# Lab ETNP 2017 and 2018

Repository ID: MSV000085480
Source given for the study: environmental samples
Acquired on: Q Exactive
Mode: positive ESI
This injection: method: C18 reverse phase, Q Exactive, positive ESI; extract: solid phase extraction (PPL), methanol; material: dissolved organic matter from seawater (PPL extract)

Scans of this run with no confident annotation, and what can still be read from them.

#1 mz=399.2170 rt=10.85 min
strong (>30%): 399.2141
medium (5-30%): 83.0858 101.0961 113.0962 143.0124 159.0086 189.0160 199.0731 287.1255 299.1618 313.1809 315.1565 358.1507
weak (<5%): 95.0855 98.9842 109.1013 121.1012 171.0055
Small ions: 121.1012 C9H13+, 113.0962 C7H13O+, 109.1013 C8H13+, 101.0961 C6H13O+, 95.0855 C7H11+, 83.0858 C6H11+.

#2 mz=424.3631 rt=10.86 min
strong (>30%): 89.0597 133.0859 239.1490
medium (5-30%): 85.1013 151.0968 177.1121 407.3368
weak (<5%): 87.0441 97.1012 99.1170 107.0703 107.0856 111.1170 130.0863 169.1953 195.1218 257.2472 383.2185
[M+NH4]+ of C22H46O6; probably Laureth-5, CCCCCCCCCCCCOCCOCCOCCOCCOCCO or a near isomer. Likely class: Organooxygen compounds.
Candidates for C22H46O6 [M+NH4]+, with the chance of each: Laureth-5, CCCCCCCCCCCCOCCOCCOCCOCCOCCO 0.82; other 0.18
Assigned peaks: 85.1013: C6H13+; 151.0968: C6H15O4+; 239.1490: C10H23O6+; 407.3368: C22H47O6+

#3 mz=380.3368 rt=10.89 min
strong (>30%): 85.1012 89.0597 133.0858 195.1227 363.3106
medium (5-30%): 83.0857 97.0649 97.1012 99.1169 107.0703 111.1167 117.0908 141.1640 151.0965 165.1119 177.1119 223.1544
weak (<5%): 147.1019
[M+NH4]+ of C20H42O5; probably 3,6,9,12-Tetraoxatetracosan-1-ol, CCCCCCCCCCCCOCCOCCOCCOCCO or a near isomer.
Candidates for C20H42O5 [M+NH4]+, with the chance of each: 3,6,9,12-Tetraoxatetracosan-1-ol, CCCCCCCCCCCCOCCOCCOCCOCCO 0.81; 2-[2-[2-[2-(3-methylundecoxy)ethoxy]ethoxy]ethoxy]ethanol, CCCCCCCCC(C)CCOCCOCCOCCOCCO 0.06; other 0.13
Assigned peaks: 83.0857: C6H11+; 85.1012: C6H13+; 97.0649: C6H9O+; 97.1012: C7H13+; 99.1169: C7H15+; 107.0703: C4H11O3+; 111.1167: C8H15+; 117.0908: C6H13O2+; 141.1640: C10H21+; 147.1019: C7H15O3+; 151.0965: C6H15O4+; 165.1119: C7H17O4+; 195.1227: C8H19O5+; 223.1544: C10H23O5+; 363.3106: C20H43O5+

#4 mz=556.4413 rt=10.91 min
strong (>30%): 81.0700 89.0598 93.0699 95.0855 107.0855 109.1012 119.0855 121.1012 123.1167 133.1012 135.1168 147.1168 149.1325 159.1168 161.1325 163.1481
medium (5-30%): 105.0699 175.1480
Ion formula probably C28H62NO9+.
Assigned peaks: 81.0700: C6H9+; 89.0598: C4H9O2+; 93.0699: C7H9+; 95.0855: C7H11+; 105.0699: C8H9+; 107.0855: C8H11+; 109.1012: C8H13+; 119.0855: C9H11+; 121.1012: C9H13+; 123.1167: C9H15+; 133.1012: C10H13+; 135.1168: C10H15+; 147.1168: C11H15+; 149.1325: C11H17+; 159.1168: C12H15+; 161.1325: C12H17+; 163.1481: C12H19+; 175.1480: C13H19+

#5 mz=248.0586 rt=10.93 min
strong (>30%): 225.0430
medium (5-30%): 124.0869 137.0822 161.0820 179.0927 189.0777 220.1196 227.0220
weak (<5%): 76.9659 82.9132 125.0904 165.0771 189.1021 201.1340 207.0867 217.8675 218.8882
Likely siloxane background ion. A better scan would help confirm this.

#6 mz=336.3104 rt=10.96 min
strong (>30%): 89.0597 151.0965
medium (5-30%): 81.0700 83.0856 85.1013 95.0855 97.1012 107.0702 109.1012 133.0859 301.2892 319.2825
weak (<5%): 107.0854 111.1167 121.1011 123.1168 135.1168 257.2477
[M+NH4]+ of C18H38O4; probably Triethylene Glycol Monododecyl Ether, CCCCCCCCCCCCOCCOCCOCCO or a near isomer.
Candidates for C18H38O4 [M+NH4]+, with the chance of each: Triethylene Glycol Monododecyl Ether, CCCCCCCCCCCCOCCOCCOCCO 0.70; 2-[2-[2-(10-methylundecoxy)ethoxy]ethoxy]ethanol, CC(C)CCCCCCCCCOCCOCCOCCO 0.06; 2-[2-[2-(3-methylundecoxy)ethoxy]ethoxy]ethanol, CCCCCCCCC(C)CCOCCOCCOCCO 0.05; 2-[2-[2-(9-methylundecoxy)ethoxy]ethoxy]ethanol, CCC(C)CCCCCCCCOCCOCCOCCO 0.04; 2-[2-[2-(5-methylundecoxy)ethoxy]ethoxy]ethanol, CCCCCCC(C)CCCCOCCOCCOCCO 0.03; other 0.12
Assigned peaks: 81.0700: C6H9+; 83.0856: C6H11+; 85.1013: C6H13+; 95.0855: C7H11+; 97.1012: C7H13+; 107.0702: C4H11O3+; 109.1012: C8H13+; 111.1167: C8H15+; 121.1011: C9H13+; 123.1168: C9H15+; 151.0965: C6H15O4+

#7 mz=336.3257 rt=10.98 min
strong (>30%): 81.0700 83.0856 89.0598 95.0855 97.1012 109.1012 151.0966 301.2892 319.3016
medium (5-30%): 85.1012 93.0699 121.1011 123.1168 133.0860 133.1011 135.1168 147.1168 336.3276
Ion formula probably C22H42NO+.
Assigned peaks: 81.0700: C6H9+; 83.0856: C6H11+; 85.1012: C6H13+; 93.0699: C7H9+; 95.0855: C7H11+; 97.1012: C7H13+; 109.1012: C8H13+; 121.1011: C9H13+; 123.1168: C9H15+; 133.1011: C10H13+; 135.1168: C10H15+; 147.1168: C11H15+; 301.2892: C22H37+; 336.3276: C22H42NO+ precursor

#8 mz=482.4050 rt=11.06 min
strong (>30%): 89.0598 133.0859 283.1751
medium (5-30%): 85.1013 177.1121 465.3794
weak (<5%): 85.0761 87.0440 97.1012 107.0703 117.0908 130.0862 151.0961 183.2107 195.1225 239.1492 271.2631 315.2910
C25H56NO7+; most likely C25H52O7 as [M+NH4]+. No structure assigned. Likely class: Organooxygen compounds.
Candidates for C25H52O7 [M+NH4]+, with the chance of each: CCCCCCCCCCCCCOCCOCCOCCOCCOCCOCCO 0.27; CCCCCCCCCCCC(C)OCCOCCOCCOCCOCCOCCO (in silico) 0.08; other 0.65
Assigned peaks: 85.1013: C6H13+; 283.1751: C12H27O7+; 465.3794: C25H53O7+

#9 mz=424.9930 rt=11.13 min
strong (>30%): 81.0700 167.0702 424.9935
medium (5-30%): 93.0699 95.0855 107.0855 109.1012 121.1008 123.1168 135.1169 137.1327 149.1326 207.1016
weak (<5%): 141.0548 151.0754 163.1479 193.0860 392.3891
Small ions: 167.0702 C9H11O3+, 163.1479 C12H19+, 151.0754 C9H11O2+, 149.1326 C11H17+, 141.0548 C7H9O3+, 137.1327 C10H17+, 135.1169 C10H15+, 123.1168 C9H15+, 121.1008 C9H13+, 109.1012 C8H13+, 107.0855 C8H11+, 95.0855 C7H11+, 93.0699 C7H9+, 81.0700 C6H9+.

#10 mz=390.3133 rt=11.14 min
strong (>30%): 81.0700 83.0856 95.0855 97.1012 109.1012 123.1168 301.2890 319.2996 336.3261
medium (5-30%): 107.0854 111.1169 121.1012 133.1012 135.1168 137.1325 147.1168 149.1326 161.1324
Small ions: 161.1324 C12H17+, 149.1326 C11H17+, 147.1168 C11H15+, 137.1325 C10H17+, 135.1168 C10H15+, 133.1012 C10H13+, 123.1168 C9H15+, 121.1012 C9H13+, 111.1169 C8H15+, 109.1012 C8H13+, 107.0854 C8H11+, 97.1012 C7H13+, 95.0855 C7H11+, 83.0856 C6H11+, 81.0700 C6H9+.

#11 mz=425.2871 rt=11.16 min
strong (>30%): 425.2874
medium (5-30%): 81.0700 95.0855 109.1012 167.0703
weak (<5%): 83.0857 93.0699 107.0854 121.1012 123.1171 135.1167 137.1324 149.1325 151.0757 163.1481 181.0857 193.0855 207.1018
C22H42NaO6+; most likely C22H42O6 as [M+Na]+. No structure assigned. This ion alone may not settle the call.
Assigned peaks: 81.0700: C6H9+; 83.0857: C6H11+; 93.0699: C7H9+; 95.0855: C7H11+; 107.0854: C8H11+; 109.1012: C8H13+; 121.1012: C9H13+; 123.1171: C9H15+; 135.1167: C10H15+; 137.1324: C10H17+; 149.1325: C11H17+; 151.0757: C9H11O2+; 163.1481: C12H19+; 167.0703: C9H11O3+; 181.0857: C10H13O3+; 193.0855: C11H13O3+; 207.1018: C12H15O3+; 425.2874: C22H42NaO6+ precursor

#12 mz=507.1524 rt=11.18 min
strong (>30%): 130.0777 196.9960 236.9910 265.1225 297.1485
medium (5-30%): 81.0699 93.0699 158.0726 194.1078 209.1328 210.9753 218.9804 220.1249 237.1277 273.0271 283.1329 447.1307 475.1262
Likely calcium adduct ion: CaC15H35N2O12S+.

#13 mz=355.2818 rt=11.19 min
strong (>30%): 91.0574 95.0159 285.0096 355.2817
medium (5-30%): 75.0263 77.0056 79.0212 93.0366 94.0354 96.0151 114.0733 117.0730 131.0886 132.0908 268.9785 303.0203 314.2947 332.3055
The ion is C19H40NaO4+. This ion alone may not settle the call. Much of the strong signal is not assigned to this ion.

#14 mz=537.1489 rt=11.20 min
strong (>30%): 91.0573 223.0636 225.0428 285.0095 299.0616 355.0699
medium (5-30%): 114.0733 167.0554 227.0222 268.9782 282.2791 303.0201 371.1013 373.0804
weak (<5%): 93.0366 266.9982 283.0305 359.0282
Likely siloxane background ion.

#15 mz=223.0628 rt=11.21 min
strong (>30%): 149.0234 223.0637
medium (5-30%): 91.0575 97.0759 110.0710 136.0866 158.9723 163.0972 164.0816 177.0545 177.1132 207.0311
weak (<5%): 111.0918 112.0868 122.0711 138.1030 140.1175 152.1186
Small ions: 136.0866 C7H10N3+, 122.0711 C6H8N3+, 111.0918 C6H11N2+, 110.0710 C5H8N3+, 97.0759 C5H9N2+.

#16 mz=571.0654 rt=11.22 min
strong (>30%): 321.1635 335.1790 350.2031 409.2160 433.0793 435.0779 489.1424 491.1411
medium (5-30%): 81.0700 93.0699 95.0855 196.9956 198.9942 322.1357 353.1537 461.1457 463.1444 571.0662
Small ions: 95.0855 C7H11+, 93.0699 C7H9+, 81.0700 C6H9+.

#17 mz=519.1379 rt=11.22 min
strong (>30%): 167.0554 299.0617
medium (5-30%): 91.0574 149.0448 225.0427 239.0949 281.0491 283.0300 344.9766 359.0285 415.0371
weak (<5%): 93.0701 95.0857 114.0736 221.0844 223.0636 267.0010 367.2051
Likely siloxane background ion.

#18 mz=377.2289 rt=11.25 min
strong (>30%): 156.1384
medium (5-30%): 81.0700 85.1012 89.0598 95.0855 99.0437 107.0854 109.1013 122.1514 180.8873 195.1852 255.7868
Small ions: 156.1384 C9H18NO+, 109.1013 C8H13+, 107.0854 C8H11+, 99.0437 C5H7O2+, 95.0855 C7H11+, 89.0598 C4H9O2+, 85.1012 C6H13+, 81.0700 C6H9+. Tentative formulas, best first: C17H33N2O7+ (score 0.20, explains 80%).

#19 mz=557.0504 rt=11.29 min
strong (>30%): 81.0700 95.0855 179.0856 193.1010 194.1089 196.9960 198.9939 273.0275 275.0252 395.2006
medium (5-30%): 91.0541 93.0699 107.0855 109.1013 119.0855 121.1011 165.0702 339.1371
Small ions: 165.0702 C13H9+, 121.1011 C9H13+, 119.0855 C9H11+, 109.1013 C8H13+, 107.0855 C8H11+, 95.0855 C7H11+, 93.0699 C7H9+, 91.0541 C7H7+, 81.0700 C6H9+.

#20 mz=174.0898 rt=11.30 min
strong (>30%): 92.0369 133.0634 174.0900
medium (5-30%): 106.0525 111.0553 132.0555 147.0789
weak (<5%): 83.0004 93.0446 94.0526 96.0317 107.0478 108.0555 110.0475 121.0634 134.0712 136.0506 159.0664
Small ions: 132.0555 C7H6N3+.

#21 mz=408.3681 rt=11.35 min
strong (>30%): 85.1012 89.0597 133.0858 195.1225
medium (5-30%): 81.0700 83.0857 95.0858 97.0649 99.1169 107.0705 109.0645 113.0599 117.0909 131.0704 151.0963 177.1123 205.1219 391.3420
[M+NH4]+ of C22H46O5; a weak lead is 2-[2-[2-(2-tetradecoxyethoxy)ethoxy]ethoxy]ethanol, CCCCCCCCCCCCCCOCCOCCOCCOCCO or something close to it.
Candidates for C22H46O5 [M+NH4]+, with the chance of each: 2-[2-[2-(2-tetradecoxyethoxy)ethoxy]ethoxy]ethanol, CCCCCCCCCCCCCCOCCOCCOCCOCCO 0.65; other 0.35
Assigned peaks: 81.0700: C6H9+; 83.0857: C6H11+; 85.1012: C6H13+; 95.0858: C7H11+; 97.0649: C6H9O+; 99.1169: C7H15+; 107.0705: C4H11O3+; 109.0645: C7H9O+; 113.0599: C6H9O2+; 117.0909: C6H13O2+; 131.0704: C6H11O3+; 151.0963: C6H15O4+; 195.1225: C8H19O5+; 391.3420: C22H47O5+

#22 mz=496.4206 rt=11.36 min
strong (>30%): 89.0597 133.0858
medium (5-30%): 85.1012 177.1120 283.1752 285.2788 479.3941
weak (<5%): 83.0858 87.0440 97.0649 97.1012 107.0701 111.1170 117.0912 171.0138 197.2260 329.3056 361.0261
[M+NH4]+ of C26H54O7; a weak lead is 3,6,9,12,15,18-Hexaoxadotriacontan-1-ol, CCCCCCCCCCCCCCOCCOCCOCCOCCOCCOCCO or something close to it.
Candidates for C26H54O7 [M+NH4]+, with the chance of each: 3,6,9,12,15,18-Hexaoxadotriacontan-1-ol, CCCCCCCCCCCCCCOCCOCCOCCOCCOCCOCCO 0.59; other 0.41
Assigned peaks: 83.0858: C6H11+; 85.1012: C6H13+; 97.1012: C7H13+; 283.1752: C12H27O7+; 479.3941: C26H55O7+

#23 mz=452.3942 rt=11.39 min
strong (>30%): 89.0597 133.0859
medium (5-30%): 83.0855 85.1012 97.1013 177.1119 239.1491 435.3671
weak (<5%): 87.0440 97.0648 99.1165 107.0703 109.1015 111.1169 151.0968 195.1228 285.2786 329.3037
[M+NH4]+ of C24H50O6; probably CCCCCCCCCCCCCCOCCOCCOCCOCCOCCO or a near isomer.
Candidates for C24H50O6 [M+NH4]+, with the chance of each: CCCCCCCCCCCCCCOCCOCCOCCOCCOCCO 0.72; other 0.28
Assigned peaks: 83.0855: C6H11+; 85.1012: C6H13+; 97.1013: C7H13+; 151.0968: C6H15O4+; 239.1491: C10H23O6+; 435.3671: C24H51O6+

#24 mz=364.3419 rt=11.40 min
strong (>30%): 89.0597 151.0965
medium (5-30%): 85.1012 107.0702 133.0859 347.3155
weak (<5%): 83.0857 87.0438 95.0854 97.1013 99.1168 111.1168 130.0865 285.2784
[M+NH4]+ of C20H42O4; a weak lead is 2-[2-(2-tetradecoxyethoxy)ethoxy]ethanol, CCCCCCCCCCCCCCOCCOCCOCCO or something close to it.
Candidates for C20H42O4 [M+NH4]+, with the chance of each: 2-[2-(2-tetradecoxyethoxy)ethoxy]ethanol, CCCCCCCCCCCCCCOCCOCCOCCO 0.61; other 0.39
Assigned peaks: 85.1012: C6H13+; 107.0702: C4H11O3+; 151.0965: C6H15O4+; 347.3155: C20H43O4+

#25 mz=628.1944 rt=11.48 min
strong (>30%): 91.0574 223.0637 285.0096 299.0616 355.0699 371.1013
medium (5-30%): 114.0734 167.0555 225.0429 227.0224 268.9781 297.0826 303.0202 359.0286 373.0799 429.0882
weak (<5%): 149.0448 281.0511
Likely siloxane background ion.
